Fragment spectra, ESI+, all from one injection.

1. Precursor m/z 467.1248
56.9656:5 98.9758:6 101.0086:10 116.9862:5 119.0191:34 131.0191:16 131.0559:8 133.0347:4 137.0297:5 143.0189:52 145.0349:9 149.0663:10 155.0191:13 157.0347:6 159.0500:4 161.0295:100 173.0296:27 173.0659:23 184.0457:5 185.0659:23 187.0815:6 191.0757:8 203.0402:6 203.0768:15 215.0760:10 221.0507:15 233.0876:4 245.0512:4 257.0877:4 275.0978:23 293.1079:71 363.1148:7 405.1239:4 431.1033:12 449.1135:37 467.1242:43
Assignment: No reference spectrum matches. Tentative formulas, best first: C22H24N2NaO6S+, score 0.12. Losses from the precursor: C12H20O10 to 143.0189. Energy setting: 27.5.

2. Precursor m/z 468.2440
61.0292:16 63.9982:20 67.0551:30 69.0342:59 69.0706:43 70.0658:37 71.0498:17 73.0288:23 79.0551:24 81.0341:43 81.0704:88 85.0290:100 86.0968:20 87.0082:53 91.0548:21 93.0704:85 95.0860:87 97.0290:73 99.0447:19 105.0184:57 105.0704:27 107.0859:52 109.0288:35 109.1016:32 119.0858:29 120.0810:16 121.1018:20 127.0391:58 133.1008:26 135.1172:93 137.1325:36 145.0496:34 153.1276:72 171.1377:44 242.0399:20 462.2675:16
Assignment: Ion formula probably C20H38NO11+. Energy setting: 27.5.
Peak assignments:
- 61.0292 = C2H5O2+
- 67.0551 = C5H7+
- 69.0342 = C4H5O+
- 69.0706 = C5H9+
- 71.0498 = C4H7O+
- 73.0288 = C3H5O2+
- 79.0551 = C6H7+
- 81.0341 = C5H5O+
- 81.0704 = C6H9+
- 85.0290 = C4H5O2+
- 87.0082 = C3H3O3+
- 91.0548 = C7H7+
- 93.0704 = C7H9+
- 95.0860 = C7H11+
- 97.0290 = C5H5O2+
- 99.0447 = C5H7O2+
- 105.0184 = C3H5O4+
- 105.0704 = C8H9+
- 107.0859 = C8H11+
- 109.0288 = C6H5O2+
- 109.1016 = C8H13+
- 119.0858 = C9H11+
- 121.1018 = C9H13+
- 127.0391 = C6H7O3+
- 133.1008 = C10H13+
- 135.1172 = C10H15+
- 137.1325 = C10H17+
- 145.0496 = C6H9O4+
- 153.1276 = C10H17O+
- 171.1377 = C10H19O2+

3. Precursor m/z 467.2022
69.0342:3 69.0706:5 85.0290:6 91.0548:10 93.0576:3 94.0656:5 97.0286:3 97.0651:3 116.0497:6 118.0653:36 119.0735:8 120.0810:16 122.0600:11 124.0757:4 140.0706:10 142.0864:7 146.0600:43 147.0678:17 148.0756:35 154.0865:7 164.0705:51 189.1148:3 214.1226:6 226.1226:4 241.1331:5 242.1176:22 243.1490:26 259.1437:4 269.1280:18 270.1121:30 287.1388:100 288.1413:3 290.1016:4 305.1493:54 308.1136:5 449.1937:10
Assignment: Ion formula probably C22H31N2O9+. Energy setting: 27.5.
Peak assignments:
- 69.0706 = C5H9+
- 85.0290 = C4H5O2+
- 91.0548 = C7H7+
- 94.0656 = C6H8N+
- 116.0497 = C8H6N+
- 118.0653 = C8H8N+
- 120.0810 = C8H10N+
- 122.0600 = C7H8NO+
- 140.0706 = C7H10NO2+
- 142.0864 = C7H12NO2+
- 146.0600 = C9H8NO+
- 147.0678 = C9H9NO+•
- 148.0756 = C9H10NO+
- 154.0865 = C8H12NO2+
- 164.0705 = C9H10NO2+
- 214.1226 = C14H16NO+
- 226.1226 = C15H16NO+
- 241.1331 = C15H17N2O+
- 242.1176 = C15H16NO2+
- 243.1490 = C15H19N2O+
- 259.1437 = C15H19N2O2+
- 269.1280 = C16H17N2O2+
- 270.1121 = C16H16NO3+
- 287.1388 = C16H19N2O3+
- 305.1493 = C16H21N2O4+
- 308.1136 = C15H18NO6+
- 449.1937 = C22H29N2O8+ loss of H2O

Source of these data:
Source given for the study: Opuntia dillenii
Mass spectrometer: Q Exactive
Project: Reference metabolome of Opuntia dillenii, several tissues, redundant spectra removed
